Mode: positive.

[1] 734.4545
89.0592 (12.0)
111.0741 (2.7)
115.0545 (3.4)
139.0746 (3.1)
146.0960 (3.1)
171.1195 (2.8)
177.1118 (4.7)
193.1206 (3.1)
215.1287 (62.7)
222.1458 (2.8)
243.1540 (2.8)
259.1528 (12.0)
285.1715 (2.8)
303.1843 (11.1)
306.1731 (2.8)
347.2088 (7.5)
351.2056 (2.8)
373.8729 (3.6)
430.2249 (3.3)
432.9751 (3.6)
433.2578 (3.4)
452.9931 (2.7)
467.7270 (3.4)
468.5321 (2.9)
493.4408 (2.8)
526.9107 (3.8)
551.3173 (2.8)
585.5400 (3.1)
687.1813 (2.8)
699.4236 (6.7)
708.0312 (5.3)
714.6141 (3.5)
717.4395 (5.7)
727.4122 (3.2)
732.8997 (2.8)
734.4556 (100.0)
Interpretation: Likely formula C33H64O16 ([M+NH4]+, ion C33H68NO16+). A better scan would help confirm this. Eluted at 240 s.
Fragment ions: m/z 734.4556 C33H68NO16+ precursor | m/z 430.2249 C17H36NO11+ | m/z 347.2088 C20H29NO4+• | m/z 259.1528 C13H23O5+ | m/z 215.1287 C11H19O4+ | m/z 177.1118 C8H17O4+ | m/z 139.0746 C8H11O2+ | m/z 115.0545 C9H7+ | m/z 89.0592 C4H9O2+
Ranked candidates for C33H64O16 [M+NH4]+: O=C(O)CCCCCCCC(=O)OCCOCCOCCOCCOCCOCCOCCOCCOCCOCCOCCOCCO (in silico) (16%) | none of these (84%)

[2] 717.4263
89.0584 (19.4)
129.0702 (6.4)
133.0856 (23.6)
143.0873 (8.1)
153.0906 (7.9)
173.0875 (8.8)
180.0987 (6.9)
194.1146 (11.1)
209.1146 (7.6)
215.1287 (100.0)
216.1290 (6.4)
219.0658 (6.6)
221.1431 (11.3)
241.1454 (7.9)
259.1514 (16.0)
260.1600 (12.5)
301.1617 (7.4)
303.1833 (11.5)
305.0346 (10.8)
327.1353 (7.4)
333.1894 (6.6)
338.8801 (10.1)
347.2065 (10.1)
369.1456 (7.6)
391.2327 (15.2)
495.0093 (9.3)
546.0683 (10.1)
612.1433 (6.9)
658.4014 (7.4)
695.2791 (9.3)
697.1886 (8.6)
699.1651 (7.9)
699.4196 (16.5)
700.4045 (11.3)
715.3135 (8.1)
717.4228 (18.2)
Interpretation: Likely formula C33H64O16 ([M+H]+, ion C33H65O16+). A better scan would help confirm this. Eluted at 240 s.
Fragment ions: m/z 717.4228 C33H65O16+ precursor | m/z 391.2327 C19H35O8+ | m/z 369.1456 C25H21O3+ | m/z 347.2065 C17H31O7+ | m/z 333.1894 C16H29O7+ | m/z 327.1353 C23H19O2+ | m/z 305.0346 C7H13O13+ | m/z 219.0658 C12H11O4+ | m/z 215.1287 C11H19O4+ | m/z 153.0906 C9H13O2+ | m/z 133.0856 C6H13O3+ | m/z 129.0702 C10H9+
Ranked candidates for C33H64O16 [M+H]+: O=C(O)CCCCCCCC(=O)OCCOCCOCCOCCOCCOCCOCCOCCOCCOCCOCCOCCO (in silico) (19%) | none of these (81%)

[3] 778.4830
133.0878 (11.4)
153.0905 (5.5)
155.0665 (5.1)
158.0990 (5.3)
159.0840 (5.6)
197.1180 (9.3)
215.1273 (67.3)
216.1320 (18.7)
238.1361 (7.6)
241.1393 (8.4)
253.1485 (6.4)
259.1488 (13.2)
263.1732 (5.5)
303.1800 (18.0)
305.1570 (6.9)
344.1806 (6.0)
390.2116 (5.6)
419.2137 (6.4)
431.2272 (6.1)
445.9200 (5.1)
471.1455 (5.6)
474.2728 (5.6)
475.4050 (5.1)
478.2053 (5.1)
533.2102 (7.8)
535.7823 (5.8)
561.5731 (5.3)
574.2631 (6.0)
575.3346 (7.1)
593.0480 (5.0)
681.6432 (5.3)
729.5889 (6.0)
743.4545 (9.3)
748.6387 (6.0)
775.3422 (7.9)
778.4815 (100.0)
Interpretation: Likely formula C35H68O17 ([M+NH4]+, ion C35H72NO17+). A better scan would help confirm this. Eluted at 241 s.
Fragment ions: m/z 778.4815 C35H72NO17+ precursor | m/z 390.2116 C18H32NO8+ | m/z 305.1570 C14H25O7+ | m/z 303.1800 C15H27O6+ | m/z 259.1488 C20H19+ | m/z 238.1361 C17H18O+• | m/z 215.1273 C11H19O4+ | m/z 197.1180 C11H17O3+ | m/z 153.0905 C9H13O2+
Ranked candidates for C35H68O17 [M+NH4]+: O=C(O)CCCCCCCC(=O)OCCOCCOCCOCCOCCOCCOCCOCCOCCOCCOCCOCCOCCO (in silico) (17%) | none of these (83%)

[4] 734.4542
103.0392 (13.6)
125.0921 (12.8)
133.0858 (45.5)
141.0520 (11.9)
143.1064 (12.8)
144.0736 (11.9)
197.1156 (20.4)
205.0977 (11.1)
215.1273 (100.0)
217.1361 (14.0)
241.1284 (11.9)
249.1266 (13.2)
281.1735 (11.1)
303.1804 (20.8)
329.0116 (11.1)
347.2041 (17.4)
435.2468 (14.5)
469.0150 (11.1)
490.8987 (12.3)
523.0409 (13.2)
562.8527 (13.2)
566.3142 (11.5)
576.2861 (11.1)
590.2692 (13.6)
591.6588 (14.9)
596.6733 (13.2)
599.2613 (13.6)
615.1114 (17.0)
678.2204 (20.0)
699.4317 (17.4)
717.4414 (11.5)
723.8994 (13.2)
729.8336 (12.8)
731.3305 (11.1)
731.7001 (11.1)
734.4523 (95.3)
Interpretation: Ion formula C33H68NO16+; adduct and structure open. A better scan would help confirm this. Eluted at 242 s.

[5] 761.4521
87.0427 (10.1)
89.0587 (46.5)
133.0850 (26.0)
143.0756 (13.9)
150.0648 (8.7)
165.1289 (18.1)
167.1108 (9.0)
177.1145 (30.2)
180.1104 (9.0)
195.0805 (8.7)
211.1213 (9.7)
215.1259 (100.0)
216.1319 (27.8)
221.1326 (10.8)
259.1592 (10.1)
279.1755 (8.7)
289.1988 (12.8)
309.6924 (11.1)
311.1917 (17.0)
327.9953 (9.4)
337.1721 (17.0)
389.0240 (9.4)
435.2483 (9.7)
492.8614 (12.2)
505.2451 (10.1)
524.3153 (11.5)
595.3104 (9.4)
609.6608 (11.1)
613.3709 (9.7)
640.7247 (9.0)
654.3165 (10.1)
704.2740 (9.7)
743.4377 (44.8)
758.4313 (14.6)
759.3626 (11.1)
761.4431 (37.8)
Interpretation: Ion formula C35H69O17+; adduct and structure open. A better scan would help confirm this. Eluted at 242 s.

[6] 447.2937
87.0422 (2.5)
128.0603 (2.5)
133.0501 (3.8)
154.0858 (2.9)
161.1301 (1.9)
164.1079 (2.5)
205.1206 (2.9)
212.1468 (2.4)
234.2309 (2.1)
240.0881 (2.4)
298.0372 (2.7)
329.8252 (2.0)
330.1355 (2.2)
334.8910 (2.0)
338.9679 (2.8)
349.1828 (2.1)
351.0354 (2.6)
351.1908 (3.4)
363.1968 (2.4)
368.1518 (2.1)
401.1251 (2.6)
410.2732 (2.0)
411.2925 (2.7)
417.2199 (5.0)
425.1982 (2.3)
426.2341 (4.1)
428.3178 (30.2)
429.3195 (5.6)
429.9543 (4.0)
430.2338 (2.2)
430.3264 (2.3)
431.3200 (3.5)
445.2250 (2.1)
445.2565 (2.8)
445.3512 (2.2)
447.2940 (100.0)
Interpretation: Ion formula probably C21H44NaO8+. Another ion of the same compound would help confirm this. Eluted at 242 s.

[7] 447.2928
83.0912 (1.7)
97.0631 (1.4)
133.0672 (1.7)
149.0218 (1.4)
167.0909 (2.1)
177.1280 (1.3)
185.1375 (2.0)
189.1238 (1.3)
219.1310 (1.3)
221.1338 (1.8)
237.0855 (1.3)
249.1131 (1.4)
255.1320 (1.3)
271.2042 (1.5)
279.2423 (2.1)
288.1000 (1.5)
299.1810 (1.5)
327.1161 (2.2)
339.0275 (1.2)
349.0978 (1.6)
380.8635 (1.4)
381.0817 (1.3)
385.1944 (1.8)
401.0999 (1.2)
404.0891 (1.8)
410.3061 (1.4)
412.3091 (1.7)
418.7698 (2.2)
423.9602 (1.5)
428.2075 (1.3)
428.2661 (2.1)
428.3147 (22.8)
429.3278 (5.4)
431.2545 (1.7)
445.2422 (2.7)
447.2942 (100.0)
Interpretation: Ion formula probably C21H44NaO8+. Another ion of the same compound would help confirm this. Eluted at 243 s.

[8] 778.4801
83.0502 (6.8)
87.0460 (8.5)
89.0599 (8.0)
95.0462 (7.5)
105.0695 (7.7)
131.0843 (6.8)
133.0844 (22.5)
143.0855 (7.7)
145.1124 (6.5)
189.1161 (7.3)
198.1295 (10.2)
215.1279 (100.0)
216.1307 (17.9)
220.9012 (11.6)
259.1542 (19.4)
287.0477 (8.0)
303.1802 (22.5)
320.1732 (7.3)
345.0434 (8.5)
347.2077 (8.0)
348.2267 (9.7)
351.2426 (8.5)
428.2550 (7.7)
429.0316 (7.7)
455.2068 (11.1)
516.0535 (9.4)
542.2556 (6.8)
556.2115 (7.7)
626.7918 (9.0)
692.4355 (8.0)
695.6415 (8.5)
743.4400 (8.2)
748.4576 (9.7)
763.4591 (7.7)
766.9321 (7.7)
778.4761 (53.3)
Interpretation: Likely formula C35H68O17 ([M+NH4]+, ion C35H72NO17+). A better scan would help confirm this. Eluted at 243 s.
Fragment ions: m/z 778.4761 C35H72NO17+ precursor | m/z 743.4400 C35H67O16+ (loss of H2O + NH3) | m/z 345.0434 C13H13O11+ | m/z 303.1802 C15H27O6+ | m/z 259.1542 C13H23O5+ | m/z 215.1279 C11H19O4+ | m/z 143.0855 C11H11+ | m/z 131.0843 C10H11+ | m/z 105.0695 C8H9+ | m/z 89.0599 C4H9O2+
Ranked candidates for C35H68O17 [M+NH4]+: O=C(O)CCCCCCCC(=O)OCCOCCOCCOCCOCCOCCOCCOCCOCCOCCOCCOCCOCCO (in silico) (16%) | none of these (84%)

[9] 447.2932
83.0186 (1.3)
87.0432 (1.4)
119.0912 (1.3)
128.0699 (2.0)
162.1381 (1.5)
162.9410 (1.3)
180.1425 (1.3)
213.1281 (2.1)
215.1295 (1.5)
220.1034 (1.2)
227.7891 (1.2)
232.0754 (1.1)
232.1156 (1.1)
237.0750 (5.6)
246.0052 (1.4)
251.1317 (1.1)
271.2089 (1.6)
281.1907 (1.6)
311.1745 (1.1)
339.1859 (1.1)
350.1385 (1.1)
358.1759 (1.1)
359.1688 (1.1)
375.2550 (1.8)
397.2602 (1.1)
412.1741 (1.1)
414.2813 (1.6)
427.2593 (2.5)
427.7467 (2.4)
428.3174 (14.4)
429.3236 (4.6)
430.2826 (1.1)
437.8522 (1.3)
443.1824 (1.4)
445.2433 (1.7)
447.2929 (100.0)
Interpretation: Ion formula probably C21H44NaO8+. Another ion of the same compound would help confirm this. Eluted at 245 s.

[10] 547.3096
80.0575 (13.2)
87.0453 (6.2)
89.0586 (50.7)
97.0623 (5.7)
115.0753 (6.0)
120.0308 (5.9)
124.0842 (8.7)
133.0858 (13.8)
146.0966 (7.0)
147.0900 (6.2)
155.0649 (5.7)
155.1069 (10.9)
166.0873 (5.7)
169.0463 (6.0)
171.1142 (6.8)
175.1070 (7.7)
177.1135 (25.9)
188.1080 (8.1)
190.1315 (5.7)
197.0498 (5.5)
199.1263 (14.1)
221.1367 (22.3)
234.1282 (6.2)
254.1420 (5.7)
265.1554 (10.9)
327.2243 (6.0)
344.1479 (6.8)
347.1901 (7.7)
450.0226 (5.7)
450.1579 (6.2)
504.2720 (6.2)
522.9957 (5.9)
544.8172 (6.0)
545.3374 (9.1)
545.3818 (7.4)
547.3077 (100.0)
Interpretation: Ion formula probably C27H47O11+. A better scan would help confirm this. Eluted at 245 s.

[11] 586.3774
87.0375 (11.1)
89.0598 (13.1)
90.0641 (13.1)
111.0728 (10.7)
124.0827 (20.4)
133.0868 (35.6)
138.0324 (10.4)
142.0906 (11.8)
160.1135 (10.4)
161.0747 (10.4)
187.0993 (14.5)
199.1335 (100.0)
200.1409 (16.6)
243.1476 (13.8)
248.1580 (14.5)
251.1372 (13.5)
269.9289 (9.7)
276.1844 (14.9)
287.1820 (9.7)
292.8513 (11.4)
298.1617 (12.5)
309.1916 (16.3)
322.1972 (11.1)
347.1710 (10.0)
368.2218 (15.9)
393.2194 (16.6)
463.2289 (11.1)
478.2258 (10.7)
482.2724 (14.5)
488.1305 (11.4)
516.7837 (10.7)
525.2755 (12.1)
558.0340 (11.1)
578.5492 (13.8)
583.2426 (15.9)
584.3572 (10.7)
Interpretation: Ion formula probably C27H56NO12+. A better scan would help confirm this. Eluted at 247 s.

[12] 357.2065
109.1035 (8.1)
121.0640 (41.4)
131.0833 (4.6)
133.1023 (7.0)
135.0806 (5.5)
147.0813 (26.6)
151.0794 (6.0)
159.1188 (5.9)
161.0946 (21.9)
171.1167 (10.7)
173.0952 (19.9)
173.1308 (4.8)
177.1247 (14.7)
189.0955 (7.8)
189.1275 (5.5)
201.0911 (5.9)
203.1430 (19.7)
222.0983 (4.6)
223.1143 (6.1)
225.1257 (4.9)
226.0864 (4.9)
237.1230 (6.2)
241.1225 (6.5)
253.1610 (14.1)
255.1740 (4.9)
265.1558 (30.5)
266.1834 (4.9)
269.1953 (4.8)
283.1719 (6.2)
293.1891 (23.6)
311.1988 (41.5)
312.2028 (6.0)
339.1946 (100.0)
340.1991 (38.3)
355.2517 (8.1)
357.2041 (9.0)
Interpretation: Likely formula C22H28O4 ([M+H]+, ion C22H29O4+). A better scan would help confirm this. Eluted at 247 s.
Fragment ions: m/z 357.2041 C22H29O4+ precursor | m/z 339.1946 C22H27O3+ (loss of H2O) | m/z 311.1988 C21H27O2+ (loss of CH2O2) | m/z 293.1891 C21H25O+ (loss of CH2O2 + H2O) | m/z 255.1740 C18H23O+ | m/z 241.1225 C16H17O2+ | m/z 225.1257 C16H17O+ | m/z 203.1430 C14H19O+ | m/z 201.0911 C13H13O2+ | m/z 189.1275 C13H17O+ | m/z 173.0952 C12H13O+ | m/z 171.1167 C13H15+ | m/z 135.0806 C9H11O+ | m/z 121.0640 C8H9O+

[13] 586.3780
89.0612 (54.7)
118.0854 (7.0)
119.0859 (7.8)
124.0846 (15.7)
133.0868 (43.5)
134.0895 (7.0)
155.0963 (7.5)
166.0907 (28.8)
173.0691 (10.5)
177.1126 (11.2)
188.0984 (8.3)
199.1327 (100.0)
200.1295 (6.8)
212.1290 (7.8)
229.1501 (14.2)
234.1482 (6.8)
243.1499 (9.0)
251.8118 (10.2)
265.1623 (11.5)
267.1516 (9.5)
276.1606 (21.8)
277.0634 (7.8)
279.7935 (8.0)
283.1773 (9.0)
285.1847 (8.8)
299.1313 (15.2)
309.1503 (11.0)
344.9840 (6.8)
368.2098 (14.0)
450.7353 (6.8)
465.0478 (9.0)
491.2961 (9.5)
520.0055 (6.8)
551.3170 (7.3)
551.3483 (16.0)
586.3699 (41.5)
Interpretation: Ion formula probably C27H56NO12+. A better scan would help confirm this. Eluted at 248 s.

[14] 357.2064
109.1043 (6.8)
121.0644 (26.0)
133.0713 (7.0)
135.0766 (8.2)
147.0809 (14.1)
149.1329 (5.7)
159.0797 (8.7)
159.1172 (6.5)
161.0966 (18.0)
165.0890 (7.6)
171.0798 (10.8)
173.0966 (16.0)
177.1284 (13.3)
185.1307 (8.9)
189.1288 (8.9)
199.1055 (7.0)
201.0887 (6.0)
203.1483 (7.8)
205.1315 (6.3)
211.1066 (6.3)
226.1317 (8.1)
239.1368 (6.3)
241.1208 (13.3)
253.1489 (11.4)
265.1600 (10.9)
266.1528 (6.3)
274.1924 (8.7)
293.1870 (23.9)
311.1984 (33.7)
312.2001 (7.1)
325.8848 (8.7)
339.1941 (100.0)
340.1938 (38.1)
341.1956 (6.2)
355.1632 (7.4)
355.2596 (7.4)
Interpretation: [M+H]+ of C22H28O4; best candidate, uncertain: vamorolone, CC1CC2C3CCC4=CC(=O)C=CC4(C)C3=CCC2(C)C1(O)C(=O)CO. Eluted at 249 s.
Fragment ions: m/z 339.1941 C22H27O3+ (loss of H2O) | m/z 311.1984 C21H27O2+ (loss of CH2O2) | m/z 241.1208 C16H17O2+ | m/z 173.0966 C12H13O+ | m/z 171.0798 C12H11O+ | m/z 161.0966 C11H13O+ | m/z 159.1172 C12H15+ | m/z 159.0797 C11H11O+ | m/z 149.1329 C11H17+ | m/z 147.0809 C10H11O+ | m/z 121.0644 C8H9O+
Ranked candidates for C22H28O4 [M+H]+: vamorolone, CC1CC2C3CCC4=CC(=O)C=CC4(C)C3=CCC2(C)C1(O)C(=O)CO (58%) | CC1CC2C3CCC4=CC(=O)C=CC4(C)C34OC4CC2(C)C1C(=O)CO (21%) | CCC1CC2C(CC3OC(=O)CC32O)C2CCc3cc(OC)ccc3C12 (3%) | none of these (18%)

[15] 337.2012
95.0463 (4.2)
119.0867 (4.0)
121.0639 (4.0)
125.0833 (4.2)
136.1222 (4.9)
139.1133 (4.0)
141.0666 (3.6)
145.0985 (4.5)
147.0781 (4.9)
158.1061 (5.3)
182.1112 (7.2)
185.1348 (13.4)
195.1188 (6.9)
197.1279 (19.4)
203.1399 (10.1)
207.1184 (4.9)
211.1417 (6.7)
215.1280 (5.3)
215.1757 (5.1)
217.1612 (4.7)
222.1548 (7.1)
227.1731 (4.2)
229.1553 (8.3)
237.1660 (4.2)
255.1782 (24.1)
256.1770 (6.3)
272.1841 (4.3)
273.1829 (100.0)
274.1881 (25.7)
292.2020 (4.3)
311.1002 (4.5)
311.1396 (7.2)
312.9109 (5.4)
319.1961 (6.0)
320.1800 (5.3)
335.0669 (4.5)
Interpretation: Ion formula probably C19H29O5+. A better scan would help confirm this. Eluted at 251 s.
Fragment ions: m/z 273.1829 C18H25O2+ (loss of CH2O2 + H2O) | m/z 215.1280 C11H19O4+

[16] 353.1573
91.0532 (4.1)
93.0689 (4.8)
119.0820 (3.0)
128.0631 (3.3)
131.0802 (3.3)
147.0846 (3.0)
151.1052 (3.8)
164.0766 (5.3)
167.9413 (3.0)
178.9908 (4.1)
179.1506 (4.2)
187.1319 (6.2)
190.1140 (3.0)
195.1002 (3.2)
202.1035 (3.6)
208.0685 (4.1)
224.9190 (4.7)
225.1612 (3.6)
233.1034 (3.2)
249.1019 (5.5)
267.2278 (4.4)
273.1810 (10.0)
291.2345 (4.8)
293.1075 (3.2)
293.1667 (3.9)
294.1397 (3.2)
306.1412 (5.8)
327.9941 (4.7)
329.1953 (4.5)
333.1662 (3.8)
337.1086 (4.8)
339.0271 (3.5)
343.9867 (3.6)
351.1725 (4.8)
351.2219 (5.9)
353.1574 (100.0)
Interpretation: Ion formula probably C16H26NaO7+. A better scan would help confirm this. Eluted at 252 s.

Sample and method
Sample origin: Homo sapiens
Acquired on: maXis impact HD
Run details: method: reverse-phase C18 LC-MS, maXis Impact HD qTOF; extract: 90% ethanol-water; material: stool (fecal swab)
Dataset: American Gut Phase 1 - Metabolomics
